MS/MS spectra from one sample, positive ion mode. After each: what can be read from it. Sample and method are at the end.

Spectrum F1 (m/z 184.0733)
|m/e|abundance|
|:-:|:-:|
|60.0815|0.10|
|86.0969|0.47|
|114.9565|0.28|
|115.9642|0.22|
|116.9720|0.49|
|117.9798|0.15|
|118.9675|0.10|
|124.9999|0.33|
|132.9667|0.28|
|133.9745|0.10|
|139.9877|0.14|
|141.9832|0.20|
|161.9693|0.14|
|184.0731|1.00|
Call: Ion formula C5H15NO4P+; adduct and structure open. May be an in-source fragment. Much of the strong signal is not assigned to this ion. RT = 15.5 min

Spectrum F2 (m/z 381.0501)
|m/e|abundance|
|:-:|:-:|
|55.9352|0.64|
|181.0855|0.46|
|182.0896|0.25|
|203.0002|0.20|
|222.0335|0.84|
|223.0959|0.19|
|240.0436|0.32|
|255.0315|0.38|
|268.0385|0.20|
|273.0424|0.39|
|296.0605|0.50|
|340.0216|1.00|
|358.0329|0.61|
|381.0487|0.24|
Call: Probably not a sample metabolite as such: iron adduct ion, FeC15H19NO7+. RT = 6.9 min

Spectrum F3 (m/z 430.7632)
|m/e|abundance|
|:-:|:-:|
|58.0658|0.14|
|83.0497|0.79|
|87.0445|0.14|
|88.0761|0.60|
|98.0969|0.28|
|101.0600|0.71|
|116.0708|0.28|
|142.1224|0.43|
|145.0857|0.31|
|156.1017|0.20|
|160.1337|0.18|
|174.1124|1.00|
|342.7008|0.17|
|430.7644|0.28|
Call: Low-mass fragments fit 160.1337 C8H18NO2+, 116.0708 C5H10NO2+, 101.0600 C5H9O2+, 98.0969 C6H12N+, 88.0761 C4H10NO+, 87.0445 C4H7O2+, 83.0497 C5H7O+, 58.0658 C3H8N+. RT = 5.2 min

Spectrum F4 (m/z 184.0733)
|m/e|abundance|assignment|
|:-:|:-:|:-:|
|60.0815|0.12|C3H10N+|
|72.9377|0.12||
|86.0970|0.51|C5H12N+ loss of H3PO4|
|113.9639|0.14||
|114.9563|0.09||
|114.9654|0.08||
|115.9641|0.07||
|116.9721|0.14||
|124.9999|0.40|C2H6O4P+ loss of C3H9N|
|131.9743|0.07||
|132.9668|0.11||
|160.9711|0.07||
|161.9692|0.07||
|184.0732|1.00|C5H15NO4P+ precursor|
Call: Ion formula C5H15NO4P+; adduct and structure open. A better scan would help confirm this. RT = 11.4 min

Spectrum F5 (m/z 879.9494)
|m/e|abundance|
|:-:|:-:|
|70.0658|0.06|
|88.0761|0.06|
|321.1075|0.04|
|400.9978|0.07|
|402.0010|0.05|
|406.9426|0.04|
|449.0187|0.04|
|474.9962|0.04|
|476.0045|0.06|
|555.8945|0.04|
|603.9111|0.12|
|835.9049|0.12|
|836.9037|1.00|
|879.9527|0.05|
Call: Low-mass fragments fit 88.0761 C4H10NO+, 70.0658 C4H8N+. RT = 4.7 min

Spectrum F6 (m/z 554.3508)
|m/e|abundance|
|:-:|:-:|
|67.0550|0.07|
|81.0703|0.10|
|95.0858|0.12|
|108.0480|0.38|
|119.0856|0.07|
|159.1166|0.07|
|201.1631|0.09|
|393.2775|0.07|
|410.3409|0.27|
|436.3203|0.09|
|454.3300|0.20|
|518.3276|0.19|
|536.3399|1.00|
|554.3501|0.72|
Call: Tentative composition C30H52NO6S+. RT = 7.7 min

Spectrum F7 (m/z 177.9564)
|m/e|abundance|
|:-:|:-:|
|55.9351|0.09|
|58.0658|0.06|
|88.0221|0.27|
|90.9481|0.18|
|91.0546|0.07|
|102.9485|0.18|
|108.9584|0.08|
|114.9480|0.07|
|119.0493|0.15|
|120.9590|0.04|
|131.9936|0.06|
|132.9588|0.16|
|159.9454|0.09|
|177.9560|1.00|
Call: Reads as inorganic or metal-containing ion. RT = 4.5 min

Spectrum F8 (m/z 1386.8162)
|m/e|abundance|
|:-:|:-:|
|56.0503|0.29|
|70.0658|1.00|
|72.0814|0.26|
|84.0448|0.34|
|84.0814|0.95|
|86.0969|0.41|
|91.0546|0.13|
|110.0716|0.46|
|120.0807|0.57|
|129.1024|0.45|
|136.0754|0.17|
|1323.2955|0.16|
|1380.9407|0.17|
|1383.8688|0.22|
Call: Low-mass fragments fit 129.1024 C6H13N2O+, 120.0807 C8H10N+, 110.0716 C5H8N3+, 91.0546 C7H7+, 86.0969 C5H12N+, 84.0814 C5H10N+, 84.0448 C4H6NO+, 72.0814 C4H10N+, 70.0658 C4H8N+. Commonly read as 120.0807 (phenylalanine immonium), 110.0716 (histidine immonium), 86.0969 (leucine or isoleucine immonium), though other structures fit. RT = 5.9 min

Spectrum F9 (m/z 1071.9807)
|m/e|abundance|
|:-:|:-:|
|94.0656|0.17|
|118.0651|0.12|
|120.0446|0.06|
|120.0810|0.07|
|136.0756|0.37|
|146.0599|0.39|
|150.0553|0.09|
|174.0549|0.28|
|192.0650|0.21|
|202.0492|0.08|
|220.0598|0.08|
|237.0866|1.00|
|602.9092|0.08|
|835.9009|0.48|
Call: Low-mass fragments fit 136.0756 C8H10NO+, 120.0810 C8H10N+, 118.0651 C8H8N+, 94.0656 C6H8N+. Commonly read as 136.0756 (tyrosine immonium), though other structures fit. RT = 4.7 min

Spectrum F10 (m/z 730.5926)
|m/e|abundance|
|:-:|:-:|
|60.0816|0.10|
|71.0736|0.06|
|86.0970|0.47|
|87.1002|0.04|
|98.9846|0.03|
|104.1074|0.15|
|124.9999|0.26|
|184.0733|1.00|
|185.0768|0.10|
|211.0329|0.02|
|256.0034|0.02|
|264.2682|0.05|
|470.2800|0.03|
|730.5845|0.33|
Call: Likely the lipid SM 36:2;O2 (C41H81N2O6P, [M+H]+). The selected precursor is its M+1 isotope peak. RT = 10.5 min

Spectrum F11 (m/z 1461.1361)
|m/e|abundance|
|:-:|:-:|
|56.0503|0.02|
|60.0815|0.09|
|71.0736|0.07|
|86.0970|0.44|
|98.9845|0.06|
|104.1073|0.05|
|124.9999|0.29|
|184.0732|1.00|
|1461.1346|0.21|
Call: Low-mass fragments fit 104.1073 C5H14NO+, 86.0970 C5H12N+. RT = 10.7 min

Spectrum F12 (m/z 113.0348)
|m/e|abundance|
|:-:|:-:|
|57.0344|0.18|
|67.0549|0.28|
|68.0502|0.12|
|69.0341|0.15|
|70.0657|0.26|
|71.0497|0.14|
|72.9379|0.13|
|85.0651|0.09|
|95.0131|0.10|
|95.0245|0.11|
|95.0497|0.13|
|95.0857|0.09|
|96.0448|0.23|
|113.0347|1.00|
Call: Ion formula C4H5N2O2+; adduct and structure open. May be an in-source fragment. RT = 3.7 min

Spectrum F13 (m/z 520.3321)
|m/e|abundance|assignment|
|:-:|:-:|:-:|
|55.0548|0.01||
|67.0547|0.01||
|82.0656|0.01||
|87.0445|0.07|C4H7O2+|
|89.0602|0.68|C4H9O2+|
|131.0705|0.01||
|133.0859|0.22|C6H13O3+|
|177.1120|0.02||
|264.2675|0.05||
|486.8379|0.01||
|503.3051|0.27||
|510.2265|0.01||
|517.2581|0.01||
|520.3318|1.00|C22H50NO12+ precursor|
Call: [M+NH4]+ of C22H46O12; best candidate, uncertain: undecaethylene glycol, OCCOCCOCCOCCOCCOCCOCCOCCOCCOCCOCCO. RT = 5.2 min.
Candidates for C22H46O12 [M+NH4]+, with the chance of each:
  undecaethylene glycol, OCCOCCOCCOCCOCCOCCOCCOCCOCCOCCOCCO 58%
  something else 42%

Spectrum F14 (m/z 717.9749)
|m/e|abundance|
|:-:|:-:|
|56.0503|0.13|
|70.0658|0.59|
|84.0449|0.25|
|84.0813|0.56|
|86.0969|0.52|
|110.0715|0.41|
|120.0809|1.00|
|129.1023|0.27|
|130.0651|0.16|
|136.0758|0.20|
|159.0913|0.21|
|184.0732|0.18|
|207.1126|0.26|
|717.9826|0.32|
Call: Low-mass fragments fit 136.0758 C8H10NO+, 130.0651 C9H8N+, 129.1023 C6H13N2O+, 120.0809 C8H10N+, 110.0715 C5H8N3+, 86.0969 C5H12N+, 84.0813 C5H10N+, 84.0449 C4H6NO+, 70.0658 C4H8N+. Commonly read as 136.0758 (tyrosine immonium), 130.0651 (indole methylene), 120.0809 (phenylalanine immonium), though other structures fit. RT = 5.5 min

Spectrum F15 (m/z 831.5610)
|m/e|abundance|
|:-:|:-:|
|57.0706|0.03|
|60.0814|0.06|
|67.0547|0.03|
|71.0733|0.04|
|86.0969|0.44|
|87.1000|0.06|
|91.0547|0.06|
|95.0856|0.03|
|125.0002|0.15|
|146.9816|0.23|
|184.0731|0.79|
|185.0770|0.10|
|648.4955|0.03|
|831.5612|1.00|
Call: Low-mass fragments fit 91.0547 C7H7+, 86.0969 C5H12N+, 60.0814 C3H10N+. RT = 14.6 min

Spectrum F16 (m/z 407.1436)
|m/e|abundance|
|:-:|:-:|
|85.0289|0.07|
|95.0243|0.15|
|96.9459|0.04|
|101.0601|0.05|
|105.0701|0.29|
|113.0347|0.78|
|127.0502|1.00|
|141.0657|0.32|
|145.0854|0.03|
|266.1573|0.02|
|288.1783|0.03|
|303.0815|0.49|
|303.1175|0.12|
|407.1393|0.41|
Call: Formula candidates: C18H18F3N6O2+ 0.24; C13H24N6O7P+ 0.11; C18H20N6NaO4+ 0.08. Low-mass fragments fit 141.0657 C6H9N2O2+, 127.0502 C5H7N2O2+, 113.0347 C4H5N2O2+, 105.0701 C8H9+, 95.0243 C4H3N2O+, 85.0289 C4H5O2+. RT = 5.2 min

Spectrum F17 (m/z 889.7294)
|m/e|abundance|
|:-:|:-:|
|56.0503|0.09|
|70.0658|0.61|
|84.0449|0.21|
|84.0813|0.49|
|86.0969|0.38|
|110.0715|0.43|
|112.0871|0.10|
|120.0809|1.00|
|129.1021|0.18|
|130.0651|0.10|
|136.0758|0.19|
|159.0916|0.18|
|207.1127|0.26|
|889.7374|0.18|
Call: Low-mass fragments fit 159.0916 C10H11N2+, 136.0758 C8H10NO+, 130.0651 C9H8N+, 129.1021 C6H13N2O+, 120.0809 C8H10N+, 112.0871 C5H10N3+, 110.0715 C5H8N3+, 86.0969 C5H12N+, 84.0813 C5H10N+, 84.0449 C4H6NO+, 70.0658 C4H8N+. Commonly read as 159.0916 (tryptophan immonium), 136.0758 (tyrosine immonium), 120.0809 (phenylalanine immonium), though other structures fit. RT = 5.6 min

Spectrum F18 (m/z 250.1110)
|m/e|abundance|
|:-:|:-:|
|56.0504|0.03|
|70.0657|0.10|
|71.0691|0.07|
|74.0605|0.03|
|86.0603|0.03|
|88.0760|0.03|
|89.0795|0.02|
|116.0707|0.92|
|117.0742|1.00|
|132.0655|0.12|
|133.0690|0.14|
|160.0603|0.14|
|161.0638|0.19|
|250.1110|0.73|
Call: Ion formula C9H17N2O6+; adduct and structure open. The selected precursor is its M+1 isotope peak. RT = 0.9 min

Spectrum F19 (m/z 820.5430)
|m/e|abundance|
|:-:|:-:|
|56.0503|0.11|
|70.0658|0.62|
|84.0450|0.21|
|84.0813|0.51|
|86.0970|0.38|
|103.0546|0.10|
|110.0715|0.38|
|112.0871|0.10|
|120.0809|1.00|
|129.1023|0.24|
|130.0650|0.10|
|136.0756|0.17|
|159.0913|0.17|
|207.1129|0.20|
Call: Low-mass fragments fit 136.0756 C8H10NO+, 130.0650 C9H8N+, 129.1023 C6H13N2O+, 120.0809 C8H10N+, 112.0871 C5H10N3+, 110.0715 C5H8N3+, 103.0546 C8H7+, 86.0970 C5H12N+, 84.0813 C5H10N+, 84.0450 C4H6NO+, 70.0658 C4H8N+. Commonly read as 136.0756 (tyrosine immonium), 120.0809 (phenylalanine immonium), 110.0715 (histidine immonium), though other structures fit. RT = 5.6 min

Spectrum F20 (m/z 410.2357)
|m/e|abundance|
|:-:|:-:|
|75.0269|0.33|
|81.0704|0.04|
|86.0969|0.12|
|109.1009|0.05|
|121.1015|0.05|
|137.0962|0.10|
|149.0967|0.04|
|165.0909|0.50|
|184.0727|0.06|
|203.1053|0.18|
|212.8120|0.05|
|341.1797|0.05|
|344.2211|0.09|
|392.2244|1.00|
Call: Low-mass fragments fit 137.0962 C9H13O+, 86.0969 C5H12N+. RT = 8.0 min

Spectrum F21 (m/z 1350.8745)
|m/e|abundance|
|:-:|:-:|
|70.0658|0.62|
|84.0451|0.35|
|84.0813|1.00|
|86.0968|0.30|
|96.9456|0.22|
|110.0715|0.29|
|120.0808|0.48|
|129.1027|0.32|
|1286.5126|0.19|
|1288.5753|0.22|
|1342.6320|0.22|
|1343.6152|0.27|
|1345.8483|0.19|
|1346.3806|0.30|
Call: Low-mass fragments fit 129.1027 C6H13N2O+, 120.0808 C8H10N+, 110.0715 C5H8N3+, 86.0968 C5H12N+, 84.0813 C5H10N+, 84.0451 C4H6NO+, 70.0658 C4H8N+. Commonly read as 120.0808 (phenylalanine immonium), 110.0715 (histidine immonium), 84.0813 (lysine or pipecolate immonium), though other structures fit. RT = 6.0 min

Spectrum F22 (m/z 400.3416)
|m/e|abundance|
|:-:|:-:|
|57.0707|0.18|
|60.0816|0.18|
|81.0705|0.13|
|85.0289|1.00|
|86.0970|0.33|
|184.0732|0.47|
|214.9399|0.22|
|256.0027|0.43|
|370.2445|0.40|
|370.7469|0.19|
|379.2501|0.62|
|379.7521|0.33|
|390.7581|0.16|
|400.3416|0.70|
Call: Low-mass fragments fit 86.0970 C5H12N+, 85.0289 C4H5O2+, 81.0705 C6H9+. Commonly read as 85.0289 (the acylcarnitine marker), though other structures fit. RT = 10.1 min

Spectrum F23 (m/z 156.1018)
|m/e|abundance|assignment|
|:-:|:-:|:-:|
|72.9377|0.08||
|74.9381|0.07||
|96.0446|0.07|C5H6NO+ loss of C3H8O|
|96.0811|0.08|C6H10N+ loss of C2H4O2|
|97.0525|0.08||
|97.0651|0.08|C6H9O+ loss of C2H5NO|
|110.0603|0.17|C6H8NO+ loss of C2H6O|
|110.0716|0.12||
|110.0966|0.14|C7H12N+ loss of CH2O2|
|115.9642|0.11||
|126.0913|0.32|C7H12NO+ loss of CH2O|
|133.9744|0.07||
|138.0912|0.69|C8H12NO+ loss of H2O|
|156.1017|1.00|C8H14NO2+ precursor|
Call: Likely formula C8H13NO2 ([M+H]+, ion C8H14NO2+). RT = 5.1 min

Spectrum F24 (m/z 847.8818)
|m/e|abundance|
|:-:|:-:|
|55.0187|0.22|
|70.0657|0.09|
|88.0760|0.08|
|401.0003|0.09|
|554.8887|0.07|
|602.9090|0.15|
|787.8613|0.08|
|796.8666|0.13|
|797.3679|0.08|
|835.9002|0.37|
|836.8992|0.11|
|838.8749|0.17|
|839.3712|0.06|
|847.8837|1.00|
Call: Low-mass fragments fit 88.0760 C4H10NO+, 70.0657 C4H8N+. Commonly read as 70.0657 (proline immonium), though other structures fit. RT = 4.7 min

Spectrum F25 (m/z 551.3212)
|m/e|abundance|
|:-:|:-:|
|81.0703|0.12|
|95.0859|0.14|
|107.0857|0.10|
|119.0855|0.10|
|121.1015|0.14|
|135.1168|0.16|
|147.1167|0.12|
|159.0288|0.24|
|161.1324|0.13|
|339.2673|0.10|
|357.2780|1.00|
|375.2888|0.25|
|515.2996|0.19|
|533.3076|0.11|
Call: Ion formula C30H47O9+; adduct and structure open. RT = 7.5 min

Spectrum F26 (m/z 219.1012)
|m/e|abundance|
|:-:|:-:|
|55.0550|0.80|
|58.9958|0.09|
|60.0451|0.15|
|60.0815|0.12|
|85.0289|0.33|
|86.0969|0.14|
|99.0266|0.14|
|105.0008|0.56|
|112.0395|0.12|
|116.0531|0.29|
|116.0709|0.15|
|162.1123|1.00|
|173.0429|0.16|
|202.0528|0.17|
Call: Low-mass fragments fit 86.0969 C5H12N+, 85.0289 C4H5O2+, 60.0815 C3H10N+, 60.0451 C2H6NO+. Commonly read as 85.0289 (the acylcarnitine marker), though other structures fit. RT = 4.7 min

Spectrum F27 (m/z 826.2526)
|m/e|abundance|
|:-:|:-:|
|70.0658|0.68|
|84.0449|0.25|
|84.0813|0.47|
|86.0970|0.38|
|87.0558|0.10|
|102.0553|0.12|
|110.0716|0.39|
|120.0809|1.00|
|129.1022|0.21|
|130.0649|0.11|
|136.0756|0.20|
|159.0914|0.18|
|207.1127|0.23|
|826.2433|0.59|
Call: Low-mass fragments fit 136.0756 C8H10NO+, 129.1022 C6H13N2O+, 120.0809 C8H10N+, 110.0716 C5H8N3+, 102.0553 C4H8NO2+, 87.0558 C3H7N2O+, 86.0970 C5H12N+, 84.0813 C5H10N+, 84.0449 C4H6NO+, 70.0658 C4H8N+. Commonly read as 136.0756 (tyrosine immonium), 120.0809 (phenylalanine immonium), 110.0716 (histidine immonium), though other structures fit. RT = 5.6 min

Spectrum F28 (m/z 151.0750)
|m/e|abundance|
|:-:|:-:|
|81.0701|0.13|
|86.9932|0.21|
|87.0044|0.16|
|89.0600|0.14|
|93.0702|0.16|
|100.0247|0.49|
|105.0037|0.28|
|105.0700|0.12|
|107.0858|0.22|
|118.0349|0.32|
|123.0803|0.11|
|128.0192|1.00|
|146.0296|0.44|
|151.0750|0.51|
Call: Tentative composition C9H11O2+. Much of the strong signal is not assigned to this ion. RT = 5.3 min

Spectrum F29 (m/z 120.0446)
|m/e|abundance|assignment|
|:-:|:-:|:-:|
|65.0393|0.14|C5H5+ loss of C2HNO|
|92.0499|0.80|C6H6N+ loss of CO|
|93.0533|0.01||
|110.0601|0.02||
|120.0445|1.00|C7H6NO+ precursor|
Call: [M+H-H2O]+ of C7H7NO2; probably 2-Aminobenzoic acid, Nc1ccccc1C(=O)O or a near isomer. RT = 6.2 min.
Candidates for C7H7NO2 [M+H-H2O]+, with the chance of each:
  2-Aminobenzoic acid, Nc1ccccc1C(=O)O 47%
  something else 53%

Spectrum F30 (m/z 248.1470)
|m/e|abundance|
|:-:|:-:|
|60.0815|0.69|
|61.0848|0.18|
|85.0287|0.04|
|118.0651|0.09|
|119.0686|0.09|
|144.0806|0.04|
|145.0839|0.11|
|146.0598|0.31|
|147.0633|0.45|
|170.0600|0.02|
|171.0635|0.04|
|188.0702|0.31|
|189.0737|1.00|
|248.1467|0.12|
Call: Losses from the precursor: C3H9N to 189.0737. Low-mass fragments fit 118.0651 C8H8N+, 60.0815 C3H10N+. RT = 5.1 min

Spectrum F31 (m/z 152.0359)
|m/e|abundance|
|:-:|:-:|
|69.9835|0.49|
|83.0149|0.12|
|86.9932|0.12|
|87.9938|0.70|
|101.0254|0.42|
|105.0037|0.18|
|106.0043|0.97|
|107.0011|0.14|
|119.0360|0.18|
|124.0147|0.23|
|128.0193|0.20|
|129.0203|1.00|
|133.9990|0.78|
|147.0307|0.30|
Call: Unknown. RT = 0.7 min

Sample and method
Source: Homo sapiens
Study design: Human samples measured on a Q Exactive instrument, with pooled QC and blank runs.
Method: Q Exactive
Title: data grenoble-08-06-2020-blabla
